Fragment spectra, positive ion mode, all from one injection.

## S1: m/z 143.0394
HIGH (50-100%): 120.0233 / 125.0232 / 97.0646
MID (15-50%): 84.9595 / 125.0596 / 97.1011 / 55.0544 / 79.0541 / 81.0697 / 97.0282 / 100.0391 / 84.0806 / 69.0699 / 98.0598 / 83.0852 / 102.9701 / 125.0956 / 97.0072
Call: By mass alone: 98.0598 C5H8NO+, 97.0646 C6H9O+, 81.0697 C6H9+, 79.0541 C6H7+, 69.0699 C5H9+. No formula scored well. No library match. Eluted at 1.8 min.

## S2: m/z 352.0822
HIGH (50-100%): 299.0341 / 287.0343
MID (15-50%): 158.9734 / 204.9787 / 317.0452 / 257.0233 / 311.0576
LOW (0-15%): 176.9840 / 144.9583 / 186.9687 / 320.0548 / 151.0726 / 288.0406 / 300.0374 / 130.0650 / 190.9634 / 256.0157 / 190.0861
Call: Mass differences fit H2O + NH3 to 317.0452. Fragment formulas: 320.0548 C12H16Cl2N3O3+, 317.0452 C13H15Cl2N2O3+, 299.0341 C13H13Cl2N2O2+, 287.0343 C12H13Cl2N2O2+, 257.0233 C11H11Cl2N2O+, 130.0650 C9H8N+. Ion C13H20Cl2N3O4+, likely [M+NH4]+ of C13H16Cl2N2O4; structure open. Eluted at 1.8 min.
Candidates for C13H16Cl2N2O4 [M+NH4]+, with the chance of each: 0.47 CC(=O)Nc1ccc(C(O)C(CO)NC(=O)C(Cl)Cl)cc1; 0.53 something else

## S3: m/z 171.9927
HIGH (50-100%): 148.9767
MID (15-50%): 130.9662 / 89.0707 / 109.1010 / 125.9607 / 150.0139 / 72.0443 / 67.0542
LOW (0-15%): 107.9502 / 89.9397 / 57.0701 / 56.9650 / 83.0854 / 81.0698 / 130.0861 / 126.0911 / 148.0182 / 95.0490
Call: Likely iron adduct ion: FeC4H8N2O2+. Eluted at 1.8 min.

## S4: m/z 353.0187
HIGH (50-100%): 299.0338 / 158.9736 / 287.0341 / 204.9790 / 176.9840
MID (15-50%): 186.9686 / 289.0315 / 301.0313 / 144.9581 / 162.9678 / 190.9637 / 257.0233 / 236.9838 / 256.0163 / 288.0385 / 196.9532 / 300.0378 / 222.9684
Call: Likely iron adduct ion: FeC13H15NO7+. Eluted at 1.8 min.

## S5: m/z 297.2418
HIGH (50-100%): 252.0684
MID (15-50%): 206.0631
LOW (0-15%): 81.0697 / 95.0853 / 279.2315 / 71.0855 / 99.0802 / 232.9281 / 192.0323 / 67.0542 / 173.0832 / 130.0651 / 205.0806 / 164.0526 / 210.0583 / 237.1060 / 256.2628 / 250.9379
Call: Mass differences fit H2O to 279.2315. The ion is C18H33O3+. A better scan would help confirm this. Much of the strong signal is not assigned to this ion. Eluted at 1.8 min.

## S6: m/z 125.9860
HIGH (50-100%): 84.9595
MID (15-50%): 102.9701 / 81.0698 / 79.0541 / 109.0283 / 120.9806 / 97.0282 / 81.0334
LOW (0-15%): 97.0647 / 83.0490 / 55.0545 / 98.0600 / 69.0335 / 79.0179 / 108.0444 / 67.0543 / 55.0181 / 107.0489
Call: By mass alone: 79.0179 C5H3O+. No formula scored well. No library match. Eluted at 1.8 min.

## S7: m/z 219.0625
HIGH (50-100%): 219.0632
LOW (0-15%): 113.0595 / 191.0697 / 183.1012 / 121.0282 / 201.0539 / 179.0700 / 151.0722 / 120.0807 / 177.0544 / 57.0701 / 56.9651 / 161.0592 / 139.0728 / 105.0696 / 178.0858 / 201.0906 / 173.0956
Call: By mass alone: 113.0595 C6H9O2+, 105.0696 C8H9+, 57.0701 C4H9+. No formula scored well. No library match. Eluted at 1.9 min.

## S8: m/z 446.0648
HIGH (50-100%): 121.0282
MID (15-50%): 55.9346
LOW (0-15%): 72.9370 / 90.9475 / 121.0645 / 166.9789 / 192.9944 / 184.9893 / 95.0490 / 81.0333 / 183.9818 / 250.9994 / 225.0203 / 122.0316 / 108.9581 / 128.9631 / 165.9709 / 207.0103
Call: By mass alone: 121.0645 C8H9O+, 95.0490 C6H7O+, 81.0333 C5H5O+. Formula candidates: C19H16N3O8S+ 0.15. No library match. Eluted at 1.9 min.

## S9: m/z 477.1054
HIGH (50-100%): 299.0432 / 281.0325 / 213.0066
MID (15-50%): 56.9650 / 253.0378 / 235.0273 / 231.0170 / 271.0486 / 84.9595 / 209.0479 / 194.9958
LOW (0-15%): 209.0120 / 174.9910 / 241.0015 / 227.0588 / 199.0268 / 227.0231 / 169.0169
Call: Reads as metal adduct ion. Eluted at 1.9 min.

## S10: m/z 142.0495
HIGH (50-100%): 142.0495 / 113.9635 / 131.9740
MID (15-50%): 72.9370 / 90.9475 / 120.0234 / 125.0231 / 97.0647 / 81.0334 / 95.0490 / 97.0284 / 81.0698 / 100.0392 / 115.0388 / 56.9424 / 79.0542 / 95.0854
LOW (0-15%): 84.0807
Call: Mass differences fit NH3 to 125.0231, HCN to 115.0388, C2H2O to 100.0392, CH3NO to 97.0284. The ion is C6H8NO3+. A better scan would help confirm this. Much of the strong signal is not assigned to this ion. Eluted at 1.9 min.

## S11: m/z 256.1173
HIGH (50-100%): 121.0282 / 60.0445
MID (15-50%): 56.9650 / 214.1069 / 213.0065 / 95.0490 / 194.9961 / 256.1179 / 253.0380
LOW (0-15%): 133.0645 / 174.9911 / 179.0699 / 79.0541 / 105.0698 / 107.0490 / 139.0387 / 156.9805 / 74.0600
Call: Mass differences fit C2H2O to 214.1069. Assigned ions: 121.0282 C7H5O2+, 60.0445 C2H6NO+. Best ion formula, uncertain: C12H18NO5+. Eluted at 2.0 min.

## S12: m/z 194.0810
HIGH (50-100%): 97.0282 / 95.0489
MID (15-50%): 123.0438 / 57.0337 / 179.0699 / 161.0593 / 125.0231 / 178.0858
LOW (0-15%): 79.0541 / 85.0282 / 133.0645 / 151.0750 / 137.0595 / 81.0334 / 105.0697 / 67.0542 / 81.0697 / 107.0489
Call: Mass differences fit HNCO to 151.0750. The ion is C10H12NO3+. A better scan would help confirm this. Eluted at 2.0 min.

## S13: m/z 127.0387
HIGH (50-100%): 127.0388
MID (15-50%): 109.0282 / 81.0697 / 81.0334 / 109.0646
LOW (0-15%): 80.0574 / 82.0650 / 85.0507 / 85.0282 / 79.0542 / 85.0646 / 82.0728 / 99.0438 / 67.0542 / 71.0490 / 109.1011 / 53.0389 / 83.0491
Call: Mass differences fit H2O to 109.0282, CO to 99.0438, C2H2O to 85.0282, CH2O2 to 81.0334. By mass alone: 109.0282 C6H5O2+, 99.0438 C5H7O2+, 85.0282 C4H5O2+, 81.0334 C5H5O+, 79.0542 C6H7+, 71.0490 C4H7O+, 67.0542 C5H7+, 53.0389 C4H5+. No formula scored well. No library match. Eluted at 2.0 min.

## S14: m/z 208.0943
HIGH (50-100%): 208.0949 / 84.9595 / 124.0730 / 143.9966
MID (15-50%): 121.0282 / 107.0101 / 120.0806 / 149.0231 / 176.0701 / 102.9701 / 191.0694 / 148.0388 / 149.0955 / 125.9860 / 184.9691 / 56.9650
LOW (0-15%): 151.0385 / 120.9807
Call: Best ion formula, uncertain: C9H15NNaO3+. Another ion of the same compound would help confirm this. Eluted at 2.0 min.

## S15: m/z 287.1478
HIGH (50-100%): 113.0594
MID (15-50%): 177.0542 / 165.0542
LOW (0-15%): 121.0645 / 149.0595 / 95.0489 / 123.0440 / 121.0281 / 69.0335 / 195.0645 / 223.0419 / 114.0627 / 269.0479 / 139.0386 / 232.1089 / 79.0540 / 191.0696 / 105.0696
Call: Main product ions: 149.0595 C9H9O2+, 121.0645 C8H9O+, 113.0594 C6H9O2+, 95.0489 C6H7O+. [M+H]+ of C14H22O6; best candidate, uncertain: C=C(C)C(=O)OCCOCCOCCOC(=O)C(=C)C. Likely class: Carboxylic acids and derivatives. Eluted at 2.1 min.
Candidates for C14H22O6 [M+H]+, with the chance of each: 0.64 C=C(C)C(=O)OCCOCCOCCOC(=O)C(=C)C; 0.36 something else

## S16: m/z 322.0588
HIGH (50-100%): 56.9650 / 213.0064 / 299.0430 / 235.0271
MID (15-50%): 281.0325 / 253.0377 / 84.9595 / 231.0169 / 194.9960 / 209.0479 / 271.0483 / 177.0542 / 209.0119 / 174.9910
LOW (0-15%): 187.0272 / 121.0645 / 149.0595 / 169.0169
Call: Likely calcium adduct ion: CaC13H16NO6+. Eluted at 2.1 min.

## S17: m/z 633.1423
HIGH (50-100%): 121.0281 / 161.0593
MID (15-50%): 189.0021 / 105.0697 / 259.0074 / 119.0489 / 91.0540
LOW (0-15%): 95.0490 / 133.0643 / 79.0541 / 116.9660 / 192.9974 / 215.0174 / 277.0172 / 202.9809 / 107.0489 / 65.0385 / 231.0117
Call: By mass alone: 107.0489 C7H7O+, 105.0697 C8H9+, 95.0490 C6H7O+, 91.0540 C7H7+, 79.0541 C6H7+, 65.0385 C5H5+. Often a marker: 91.0540 (benzyl or tropylium); isomers are possible. No formula scored well. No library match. Eluted at 2.1 min.

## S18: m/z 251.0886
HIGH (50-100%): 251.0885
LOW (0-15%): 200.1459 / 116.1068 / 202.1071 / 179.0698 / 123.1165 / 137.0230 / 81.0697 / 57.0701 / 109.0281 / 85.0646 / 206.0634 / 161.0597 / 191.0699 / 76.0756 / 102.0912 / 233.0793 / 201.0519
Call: Mass differences fit H2O to 233.0793. The ion is C11H16NaO5+. A better scan would help confirm this. Eluted at 2.1 min.

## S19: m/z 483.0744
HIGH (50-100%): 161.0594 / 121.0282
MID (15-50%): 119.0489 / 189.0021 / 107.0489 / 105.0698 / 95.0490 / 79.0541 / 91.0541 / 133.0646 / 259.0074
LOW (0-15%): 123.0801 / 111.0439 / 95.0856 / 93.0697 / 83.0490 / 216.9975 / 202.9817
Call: By mass alone: 123.0801 C8H11O+, 111.0439 C6H7O2+, 107.0489 C7H7O+, 105.0698 C8H9+, 95.0856 C7H11+, 95.0490 C6H7O+, 91.0541 C7H7+, 79.0541 C6H7+. Often a marker: 91.0541 (benzyl or tropylium); isomers are possible. Formula candidates: C20H19O14+ 0.40; C14H20N4O13P+ 0.12. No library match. Eluted at 2.1 min.

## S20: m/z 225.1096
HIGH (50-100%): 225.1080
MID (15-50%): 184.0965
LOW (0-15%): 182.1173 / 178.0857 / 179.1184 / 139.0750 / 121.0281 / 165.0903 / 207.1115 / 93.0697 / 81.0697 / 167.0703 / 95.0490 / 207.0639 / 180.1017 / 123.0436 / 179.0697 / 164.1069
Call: Best ion formula, uncertain: C10H18NaO4+. Another ion of the same compound would help confirm this. Eluted at 2.1 min.

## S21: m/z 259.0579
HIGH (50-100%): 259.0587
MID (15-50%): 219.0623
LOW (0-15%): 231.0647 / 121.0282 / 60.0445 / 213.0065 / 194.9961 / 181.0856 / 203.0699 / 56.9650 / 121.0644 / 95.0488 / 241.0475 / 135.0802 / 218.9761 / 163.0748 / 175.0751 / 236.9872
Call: By mass alone: 135.0802 C9H11O+, 121.0644 C8H9O+, 95.0488 C6H7O+, 60.0445 C2H6NO+. No formula scored well. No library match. Eluted at 2.1 min.

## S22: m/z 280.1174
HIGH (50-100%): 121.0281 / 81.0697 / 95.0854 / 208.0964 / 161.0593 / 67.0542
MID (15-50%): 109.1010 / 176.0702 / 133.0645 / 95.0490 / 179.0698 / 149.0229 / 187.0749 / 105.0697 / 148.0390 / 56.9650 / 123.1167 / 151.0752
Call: Mass differences fit C5H7NO3 to 151.0752. Assigned ions: 208.0964 C11H14NO3+, 121.0281 C7H5O2+, 95.0854 C7H11+, 81.0697 C6H9+. Ion C14H18NO5+, likely [M+H]+ of C14H17NO5; structure open. Eluted at 2.1 min.
Candidates for C14H17NO5 [M+H]+, with the chance of each: 0.43 C=C1C(O)C2(C(=O)N1OC)C(=CCC)C=CC(=O)C2O; 0.07 CCC=C1C=CC(=O)C(O)C12C(=O)N(OC)C1(C)OC21; 0.50 something else

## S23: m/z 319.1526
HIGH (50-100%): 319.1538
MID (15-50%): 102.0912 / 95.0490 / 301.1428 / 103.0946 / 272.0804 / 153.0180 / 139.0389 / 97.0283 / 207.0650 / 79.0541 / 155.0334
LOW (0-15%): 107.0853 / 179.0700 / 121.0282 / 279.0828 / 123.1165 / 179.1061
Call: Mass differences fit H2O to 301.1428. Fragments: 301.1428 C18H21O4+, 95.0490 C6H7O+. Best ion formula, uncertain: C18H23O5+. Eluted at 2.1 min.

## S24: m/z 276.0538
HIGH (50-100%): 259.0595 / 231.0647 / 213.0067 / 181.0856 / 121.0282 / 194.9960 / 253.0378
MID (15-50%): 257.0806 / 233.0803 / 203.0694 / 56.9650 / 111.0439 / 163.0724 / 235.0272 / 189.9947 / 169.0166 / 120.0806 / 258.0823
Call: Reads as metal adduct ion. Eluted at 2.1 min.

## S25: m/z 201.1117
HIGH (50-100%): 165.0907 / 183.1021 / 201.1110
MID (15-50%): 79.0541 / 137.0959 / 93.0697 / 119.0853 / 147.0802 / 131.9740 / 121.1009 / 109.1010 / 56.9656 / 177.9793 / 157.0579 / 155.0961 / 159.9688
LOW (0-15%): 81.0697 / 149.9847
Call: Mass differences fit H2O to 183.1021, 2 H2O to 165.0907, 3 H2O to 147.0802, CH2O2 + H2O to 137.0959. Peaks explained: 183.1021 C10H15O3+, 165.0907 C10H13O2+, 137.0959 C9H13O+, 119.0853 C9H11+, 93.0697 C7H9+, 79.0541 C6H7+. Ion C10H17O4+, likely [M+H]+ of C10H16O4; structure open. Eluted at 2.2 min.

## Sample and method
Organism or sample type: Alternaria
MS platform: Q Exactive
Method: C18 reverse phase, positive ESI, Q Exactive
Material: fungal culture extract
Extract: ethyl acetate
Time: 3 weeks
Data set: Chemical and Genetic Fungal Diversity
Repository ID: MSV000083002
